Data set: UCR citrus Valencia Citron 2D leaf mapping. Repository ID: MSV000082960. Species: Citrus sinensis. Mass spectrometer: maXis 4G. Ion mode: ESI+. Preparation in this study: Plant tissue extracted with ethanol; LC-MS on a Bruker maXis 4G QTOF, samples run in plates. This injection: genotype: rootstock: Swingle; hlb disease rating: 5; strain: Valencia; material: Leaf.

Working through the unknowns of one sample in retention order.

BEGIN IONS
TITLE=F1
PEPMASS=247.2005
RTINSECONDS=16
104.1058 100 C5H14NO+
105.1106 11
130.0842 5 C6H12NO2+
144.1008 25 C7H14NO2+
247.2002 22 C12H27N2O3+ (precursor)
END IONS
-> Best ion formula, uncertain: C12H27N2O3+.

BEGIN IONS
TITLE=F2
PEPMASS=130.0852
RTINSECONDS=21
84.0452 3 C4H6NO+
84.0792 13 C5H10N+
85.0819 3
86.0971 2 C5H12N+
88.9543 2
111.0078 2
113.0212 2
127.0058 3
130.0848 100 C6H12NO2+ (precursor)
END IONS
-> C6H12NO2+; most likely C6H11NO2 as [M+H]+. No structure assigned. This scan alone may not settle the call.
Chance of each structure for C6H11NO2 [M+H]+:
2-iminohexanoic acid, CCCCC(=N)C(=O)O: 0.08
2-imino-3-methylpentanoic acid, CCC(C)C(=N)C(=O)O: 0.06
something else: 0.86

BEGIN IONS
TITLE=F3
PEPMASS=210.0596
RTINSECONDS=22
107.0134 5
111.0844 9
129.0181 56 C5H5O4+
138.9973 25
143.0114 7
147.0269 34 C5H7O5+
147.0648 8
148.0364 10
149.0601 5
153.0100 16
155.0153 8
157.0147 47
158.0154 8
165.0383 8 C5H9O6+
166.0145 10
175.0215 78 C6H7O6+
175.0495 8
175.9855 6
176.0197 11 C5H6NO6+
183.0812 6
185.0480 8
189.0081 25
190.9896 6
192.1031 7
193.0322 100 C6H9O7+
198.0104 17
200.1348 8
210.0589 49 C6H12NO7+ (precursor)
END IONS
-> Ion formula C6H12NO7+; adduct and structure open. This scan alone may not settle the call.
Chance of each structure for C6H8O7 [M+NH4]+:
Citric acid, O=C(O)CC(O)(CC(=O)O)C(=O)O: 0.23
something else: 0.77

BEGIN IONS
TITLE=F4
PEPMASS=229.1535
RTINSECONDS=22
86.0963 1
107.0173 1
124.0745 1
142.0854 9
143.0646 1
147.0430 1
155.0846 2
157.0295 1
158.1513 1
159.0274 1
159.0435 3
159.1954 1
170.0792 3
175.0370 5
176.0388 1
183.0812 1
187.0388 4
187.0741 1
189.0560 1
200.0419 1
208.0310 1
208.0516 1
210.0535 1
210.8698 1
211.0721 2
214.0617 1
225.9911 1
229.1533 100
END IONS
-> Best ion formula, uncertain: C11H21N2O3+. This scan alone may not settle the call.

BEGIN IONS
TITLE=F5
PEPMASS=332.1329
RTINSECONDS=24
81.0330 1 C5H5O+
108.0790 14 C7H10N+
123.0661 2 C4H11O4+
124.0767 2
127.0401 2
136.0733 4
145.0491 1 C6H9O4+
149.0585 5 C9H9O2+
151.0954 1 C6H15O4+
152.0701 26 C8H10NO2+
153.0026 1
154.0813 1
161.9904 1
170.0345 1
170.0811 2 C8H12NO3+
186.0506 1
187.0188 1
192.9975 1
196.0615 1
228.0784 2
235.0452 1 C8H11O8+
266.9736 2
303.0570 1
314.0587 1
314.1228 17 C14H20NO7+
318.7927 1
319.3017 1
332.1328 100 C14H22NO8+ (precursor)
END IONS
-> Tentatively Pyridoxine + O-Hex, Cc1ncc(COC2OC(CO)C(O)C(O)C2O)c(CO)c1O or a related isomer (C14H21NO8, [M+H]+). Likely class: Pyridines and derivatives.
Chance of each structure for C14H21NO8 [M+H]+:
Pyridoxine + O-Hex, Cc1ncc(COC2OC(CO)C(O)C(O)C2O)c(CO)c1O: 0.23
Cc1ncc(COCC2OC(O)C(O)C(O)C2O)c(CO)c1O: 0.06
Cc1ncc(COC2(CO)OC(CO)C(O)C2O)c(CO)c1O: 0.04
something else: 0.67

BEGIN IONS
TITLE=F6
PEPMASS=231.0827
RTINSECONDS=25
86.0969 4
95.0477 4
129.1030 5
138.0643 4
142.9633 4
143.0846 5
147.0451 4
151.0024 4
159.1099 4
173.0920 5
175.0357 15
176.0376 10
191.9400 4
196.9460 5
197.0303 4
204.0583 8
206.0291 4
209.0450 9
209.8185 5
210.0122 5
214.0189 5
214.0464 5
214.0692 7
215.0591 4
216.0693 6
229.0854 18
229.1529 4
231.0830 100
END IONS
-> By mass alone: 129.1030 C6H13N2O+.

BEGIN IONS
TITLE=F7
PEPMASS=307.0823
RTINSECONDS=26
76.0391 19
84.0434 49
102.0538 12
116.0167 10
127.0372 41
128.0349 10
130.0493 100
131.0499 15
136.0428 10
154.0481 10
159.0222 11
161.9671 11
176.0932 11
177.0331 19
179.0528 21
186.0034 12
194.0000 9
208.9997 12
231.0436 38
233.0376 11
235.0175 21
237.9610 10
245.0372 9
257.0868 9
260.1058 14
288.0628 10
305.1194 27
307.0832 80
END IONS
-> By mass alone: 130.0493 C5H8NO3+, 102.0538 C4H8NO2+, 76.0391 C2H6NO2+.

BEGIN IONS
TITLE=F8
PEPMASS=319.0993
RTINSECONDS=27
79.0488 5
90.0357 6
112.0503 5
121.0631 55
123.0489 6
124.9977 6
132.0630 6
132.1007 8
136.9887 7
137.0594 44 C8H9O2+
138.0911 53
145.0221 6
147.0416 19
151.0391 10 C8H7O3+
153.0389 5 C4H9O6+
161.0073 11 C5H5O6+
171.0243 13 C5H8NaO5+
171.1039 6
179.0678 12
180.0715 7
197.0428 26
197.0818 24
227.0882 5
242.0589 6
263.0487 6
267.0324 7
317.1224 5
319.0996 100 C11H20NaO9+ (precursor)
END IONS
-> Best ion formula, uncertain: C11H20NaO9+. This ion alone may not settle the call.

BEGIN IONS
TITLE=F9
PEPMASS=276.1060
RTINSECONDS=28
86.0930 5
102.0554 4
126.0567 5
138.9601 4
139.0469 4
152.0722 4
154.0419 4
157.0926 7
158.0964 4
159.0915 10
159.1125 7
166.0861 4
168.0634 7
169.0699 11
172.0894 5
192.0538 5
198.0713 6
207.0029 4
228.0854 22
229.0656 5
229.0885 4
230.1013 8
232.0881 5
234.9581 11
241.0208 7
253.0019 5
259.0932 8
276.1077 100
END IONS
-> By mass alone: 158.0964 C11H12N+, 102.0554 C4H8NO2+.

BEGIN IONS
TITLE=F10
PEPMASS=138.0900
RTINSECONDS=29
80.9498 2
91.0516 4
98.9724 2
120.0396 4
121.0638 100 C8H9O+
122.0652 12
129.0489 3
138.0909 46 C8H12NO+ (precursor)
END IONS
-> Best ion formula, uncertain: C8H12NO+.

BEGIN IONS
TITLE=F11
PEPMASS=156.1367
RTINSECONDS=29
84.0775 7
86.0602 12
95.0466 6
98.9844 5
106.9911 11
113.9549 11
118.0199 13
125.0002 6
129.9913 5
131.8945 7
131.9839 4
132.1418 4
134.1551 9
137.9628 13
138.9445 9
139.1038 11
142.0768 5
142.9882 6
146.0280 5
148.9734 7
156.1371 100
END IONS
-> Best ion formula, uncertain: C9H18NO+. This scan alone may not settle the call.

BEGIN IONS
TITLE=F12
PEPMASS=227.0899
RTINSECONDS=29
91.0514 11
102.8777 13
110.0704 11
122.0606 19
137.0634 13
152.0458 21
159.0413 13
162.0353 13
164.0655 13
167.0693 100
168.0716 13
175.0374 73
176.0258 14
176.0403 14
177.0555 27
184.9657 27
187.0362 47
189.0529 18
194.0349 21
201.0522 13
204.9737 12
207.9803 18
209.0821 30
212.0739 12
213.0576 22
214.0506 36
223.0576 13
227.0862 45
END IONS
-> Best ion formula, uncertain: C11H15O5+. This scan alone may not settle the call. Much of the strong signal is not assigned to this ion.

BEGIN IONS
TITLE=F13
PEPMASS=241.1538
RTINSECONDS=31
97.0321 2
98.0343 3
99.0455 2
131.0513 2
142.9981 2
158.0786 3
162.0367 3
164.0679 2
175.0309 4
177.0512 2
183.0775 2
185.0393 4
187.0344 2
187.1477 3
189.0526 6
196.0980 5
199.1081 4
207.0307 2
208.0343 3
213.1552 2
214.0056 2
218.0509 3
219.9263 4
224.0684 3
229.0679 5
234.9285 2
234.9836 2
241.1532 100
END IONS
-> Ion formula C12H21N2O3+; adduct and structure open. This scan alone may not settle the call.

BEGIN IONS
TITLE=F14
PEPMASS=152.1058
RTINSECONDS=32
121.0637 100 C8H9O+
122.0677 10
135.0285 3
152.1061 82 C9H14NO+ (precursor)
END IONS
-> Best ion formula, uncertain: C9H14NO+. This scan alone may not settle the call.

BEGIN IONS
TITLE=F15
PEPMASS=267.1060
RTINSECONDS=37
77.0580 3
85.0275 78 C4H5O2+
86.0281 3
87.0438 6 C4H7O2+
91.0382 7 C3H7O3+
92.0401 3
97.0121 4 CH5O5+
97.0279 13 C5H5O2+
99.0425 4 C5H7O2+
105.0534 16 C4H9O3+
109.0258 3
115.0395 5 C5H7O3+
127.0378 27 C6H7O3+
136.0632 3
145.0477 100 C6H9O4+
146.0468 4
163.0583 49 C6H11O5+
164.0614 3
181.0691 5 C6H13O6+
253.1344 2
END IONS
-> Best ion formula, uncertain: C10H19O8+.

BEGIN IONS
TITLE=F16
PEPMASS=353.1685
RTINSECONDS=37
132.0810 4
148.0745 36 C9H10NO+
149.0776 4
160.0742 100 C10H10NO+
161.0155 3
161.0792 9
185.0116 3
191.1144 4
192.1209 4
203.0215 9
204.0264 2
221.0313 6
245.0270 3
263.0436 9
281.0589 2
310.1259 23 C15H20NO6+
311.1278 4
322.1278 30 C16H20NO6+
323.0648 3
341.0773 2
351.0591 9
353.1691 98 C17H25N2O6+ (precursor)
END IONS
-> Tentatively CNCCc1c[nH]c2ccc(OC3OC(CO)C(O)C(O)C3O)cc12 or a related isomer (C17H24N2O6, [M+H]+).
Chance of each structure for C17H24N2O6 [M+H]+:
CNCCc1c[nH]c2ccc(OC3OC(CO)C(O)C(O)C3O)cc12: 0.61
CNCCc1c[nH]c2cc(OC3OC(CO)C(O)C(O)C3O)ccc12 (in silico): 0.03
something else: 0.36

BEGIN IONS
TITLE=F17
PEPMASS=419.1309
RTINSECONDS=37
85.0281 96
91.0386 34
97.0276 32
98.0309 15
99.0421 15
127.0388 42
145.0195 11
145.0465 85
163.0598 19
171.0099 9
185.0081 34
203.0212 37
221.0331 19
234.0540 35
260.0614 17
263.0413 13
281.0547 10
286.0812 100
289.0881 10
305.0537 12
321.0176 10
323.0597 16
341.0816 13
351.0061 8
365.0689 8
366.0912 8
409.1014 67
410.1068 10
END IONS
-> Mass differences fit C6H6 to 341.0816. By mass alone: 91.0386 C3H7O3+, 85.0281 C4H5O2+.

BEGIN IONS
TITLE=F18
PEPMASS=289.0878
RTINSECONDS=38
98.8874 1
127.0343 4
145.0446 1
150.9895 1
157.1323 1
175.0384 1
185.0399 5 C6H10NaO5+
186.0443 1
187.0305 1
203.0220 1
203.0513 13 C6H12NaO6+
204.0451 2
205.9659 1
207.0410 1
217.0863 1
226.8908 1
229.0870 1
245.1158 1
251.0636 1
262.0160 1
263.0693 1
266.2327 1
266.9962 1
267.0623 1
268.0659 1
273.0518 1
287.1045 2
289.0876 100 C10H18NaO8+ (precursor)
END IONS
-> C10H18NaO8+; most likely C10H18O8 as [M+Na]+. No structure assigned. This scan alone may not settle the call.
Chance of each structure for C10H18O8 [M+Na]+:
CC(C)(OC1OC(CO)C(O)C(O)C1O)C(=O)O: 0.17
something else: 0.83

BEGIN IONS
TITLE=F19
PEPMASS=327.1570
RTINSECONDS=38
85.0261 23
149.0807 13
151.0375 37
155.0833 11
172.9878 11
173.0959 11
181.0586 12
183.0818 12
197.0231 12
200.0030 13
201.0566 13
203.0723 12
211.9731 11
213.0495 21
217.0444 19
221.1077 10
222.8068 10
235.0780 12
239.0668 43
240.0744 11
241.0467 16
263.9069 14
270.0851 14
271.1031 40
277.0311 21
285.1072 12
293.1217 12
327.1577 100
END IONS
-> Best ion formula, uncertain: C20H23O4+. This scan alone may not settle the call.
